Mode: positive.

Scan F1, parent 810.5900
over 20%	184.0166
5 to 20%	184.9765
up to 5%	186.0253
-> Ion formula probably C46H85NO8P+. This scan alone may not settle the call. It comes off at 40.2 min.

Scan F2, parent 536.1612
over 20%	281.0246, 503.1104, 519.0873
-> Reads as siloxane background ion. This scan alone may not settle the call. (p = 0.93). It comes off at 41.0 min.

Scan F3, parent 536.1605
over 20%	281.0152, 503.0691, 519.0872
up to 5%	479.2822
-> Reads as siloxane background ion. This scan alone may not settle the call. (p = 0.93). It comes off at 42.0 min.

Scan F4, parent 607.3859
over 20%	439.1995 [C26H32O4P+], 495.2614 [C30H40O4P+]
5 to 20%	383.1370 [C22H24O4P+], 551.3241 [C34H48O4P+ (loss of C4H8)]
-> Ion C38H56O4P+, likely [M+H]+ of C38H55O4P; structure open. Likely class: Organic phosphoric acids and derivatives. (p = 0.88). It comes off at 40.2 min.
Structure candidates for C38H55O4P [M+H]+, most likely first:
CC(C)(C)c1ccc(OP(=O)(Oc2ccc(C(C)(C)C)cc2C(C)(C)C)Oc2ccc(C(C)(C)C)cc2C(C)(C)C)cc1 (in silico) (16%)
(2-tert-butylphenyl) bis(2,4-ditert-butylphenyl) phosphate, CC(C)(C)c1ccc(OP(=O)(Oc2ccccc2C(C)(C)C)Oc2ccc(C(C)(C)C)cc2C(C)(C)C)c(C(C)(C)C)c1 (4%)
none of these (80%)

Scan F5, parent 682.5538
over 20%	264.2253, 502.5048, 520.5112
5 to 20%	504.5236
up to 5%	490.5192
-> Reads as inorganic or metal-containing ion. (p = 0.80). It comes off at 38.7 min.

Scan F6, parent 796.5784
over 20%	184.0373 [C11H6NO2+]
5 to 20%	655.6185, 737.4896
up to 5%	184.8279
-> Ion formula probably C45H83NO8P+. It comes off at 40.1 min.

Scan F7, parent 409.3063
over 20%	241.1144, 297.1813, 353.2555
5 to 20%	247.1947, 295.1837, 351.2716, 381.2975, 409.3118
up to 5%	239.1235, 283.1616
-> Ion formula probably C28H41O2+. This scan alone may not settle the call. Much of the strong signal is not assigned to this ion. It comes off at 40.8 min.

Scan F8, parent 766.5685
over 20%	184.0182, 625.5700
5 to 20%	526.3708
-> Ion formula probably C44H81NO7P+. This scan alone may not settle the call. Much of the strong signal is not assigned to this ion. It comes off at 41.2 min.

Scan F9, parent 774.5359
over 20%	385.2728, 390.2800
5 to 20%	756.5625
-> Composition C45H77NO7P+; not identified further. This scan alone may not settle the call. It comes off at 41.7 min.

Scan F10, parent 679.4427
over 20%	455.1948 [C26H32O5P+], 511.2574 [C30H40O5P+], 567.3195 [C34H48O5P+], 623.3811 [C38H56O5P+ (loss of C4H8)]
5 to 20%	184.0722, 399.1327 [C22H24O5P+], 679.4434 [C42H64O5P+ precursor]
-> Ion C42H64O5P+, likely [M+H]+ of C42H63O5P; structure open. Likely class: Organic phosphoric acids and derivatives. (p = 0.81). It comes off at 41.0 min.

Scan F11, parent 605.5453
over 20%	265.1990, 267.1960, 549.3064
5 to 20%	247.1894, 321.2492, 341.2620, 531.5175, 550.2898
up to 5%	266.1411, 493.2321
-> Composition C39H73O4+; not identified further. This scan alone may not settle the call. It comes off at 36.7 min.

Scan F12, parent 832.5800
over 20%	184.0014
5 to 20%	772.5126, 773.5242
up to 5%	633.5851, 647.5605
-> Ion formula probably C48H83NO8P+. (p = 0.65). It comes off at 40.0 min.

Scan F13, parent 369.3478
over 20%	95.0849 [C7H11+], 109.1004 [C8H13+], 135.1157 [C10H15+], 147.1156 [C11H15+], 161.1313 [C12H17+], 369.3488 [C27H45+ precursor]
5 to 20%	121.1003 [C9H13+], 123.1160 [C9H15+], 133.1002 [C10H13+], 149.1313 [C11H17+], 175.1468 [C13H19+], 189.1623 [C14H21+], 203.1777 [C15H23+], 215.1776 [C16H23+], 243.2089 [C18H27+], 257.2244 [C19H29+], 259.2398 [C19H31+], 287.2711 [C21H35+ (loss of C6H10)]
-> Tentatively Cholesterol, CC(C)CCCC(C)C1CCC2C3CC=C4CC(O)CCC4(C)C3CCC12C or a related isomer (C27H46O, [M+H-H2O]+). Likely class: Steroids and steroid derivatives. (p = 0.61). It comes off at 40.1 min.
Structure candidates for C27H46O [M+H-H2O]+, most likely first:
Cholesterol, CC(C)CCCC(C)C1CCC2C3CC=C4CC(O)CCC4(C)C3CCC12C (31%)
none of these (69%)

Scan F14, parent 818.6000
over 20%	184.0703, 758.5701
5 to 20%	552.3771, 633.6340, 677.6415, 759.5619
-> Ion formula probably C48H85NO7P+. It comes off at 42.4 min.

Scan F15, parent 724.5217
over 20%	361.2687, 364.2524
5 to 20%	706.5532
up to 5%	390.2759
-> Composition C41H75NO7P+; not identified further. This scan alone may not settle the call. It comes off at 42.0 min.

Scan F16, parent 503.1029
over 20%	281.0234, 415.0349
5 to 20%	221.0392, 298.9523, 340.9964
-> Reads as siloxane background ion. This scan alone may not settle the call. (p = 0.93). It comes off at 41.3 min.

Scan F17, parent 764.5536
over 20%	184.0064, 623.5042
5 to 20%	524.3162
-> A weak lead: PC 36:4, C44H80NO8P, [M+H-H2O]+. (p = 0.66). It comes off at 37.5 min.

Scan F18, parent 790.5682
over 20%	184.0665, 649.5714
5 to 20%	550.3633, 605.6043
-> Ion formula probably C46H81NO7P+. This scan alone may not settle the call. It comes off at 39.9 min.

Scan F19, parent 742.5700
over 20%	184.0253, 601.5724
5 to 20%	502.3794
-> Ion formula probably C42H81NO7P+. This scan alone may not settle the call. It comes off at 41.9 min.

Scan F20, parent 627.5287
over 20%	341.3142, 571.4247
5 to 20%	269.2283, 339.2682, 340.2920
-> Composition C41H71O4+; not identified further. This scan alone may not settle the call. Much of the strong signal is not assigned to this ion. It comes off at 39.8 min.

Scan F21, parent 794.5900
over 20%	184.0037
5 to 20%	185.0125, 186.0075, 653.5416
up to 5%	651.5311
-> Ion formula probably C46H83NO7P+. What was isolated is the M+2 isotope of that ion. It comes off at 38.7 min.

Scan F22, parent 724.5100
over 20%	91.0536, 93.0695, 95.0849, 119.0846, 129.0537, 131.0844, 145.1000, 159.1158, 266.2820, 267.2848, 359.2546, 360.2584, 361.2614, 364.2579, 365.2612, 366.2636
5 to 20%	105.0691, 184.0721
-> Fragments with one fitting formula: 159.1158 C12H15+, 145.1000 C11H13+, 131.0844 C10H11+, 129.0537 C6H9O3+, 119.0846 C9H11+, 105.0691 C8H9+, 95.0849 C7H11+, 93.0695 C7H9+, 91.0536 C7H7+. It comes off at 39.1 min.

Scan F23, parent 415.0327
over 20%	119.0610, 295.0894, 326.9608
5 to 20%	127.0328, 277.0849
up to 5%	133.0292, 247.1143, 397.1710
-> Tentative formulas, best first: C16H16ClN2O7S+ (58% of fragment height). It comes off at 41.3 min.

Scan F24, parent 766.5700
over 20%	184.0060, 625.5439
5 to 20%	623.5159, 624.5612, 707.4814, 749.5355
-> Ion formula probably C44H81NO7P+. This scan alone may not settle the call. (p = 0.71). It comes off at 37.0 min.

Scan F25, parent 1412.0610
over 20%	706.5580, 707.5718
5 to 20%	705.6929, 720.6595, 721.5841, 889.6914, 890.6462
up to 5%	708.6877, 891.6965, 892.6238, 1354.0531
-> Ion formula probably C76H153N2O16P2+. Another ion of the same compound would help confirm this. Much of the strong signal is not assigned to this ion. It comes off at 36.9 min.

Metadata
Species: Homo sapiens
Mass spectrometer: LTQ Orbitrap Velos
Preparation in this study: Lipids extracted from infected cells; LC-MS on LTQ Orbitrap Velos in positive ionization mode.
Sample metadata: method: lipidomics, positive ionization, LTQ Orbitrap Velos; dose: MOI 5; time: 0 h post-infection; strain: 2B4; treatment: icSARS-CoV delta ORF6 mutant infection; material: cells
Dataset: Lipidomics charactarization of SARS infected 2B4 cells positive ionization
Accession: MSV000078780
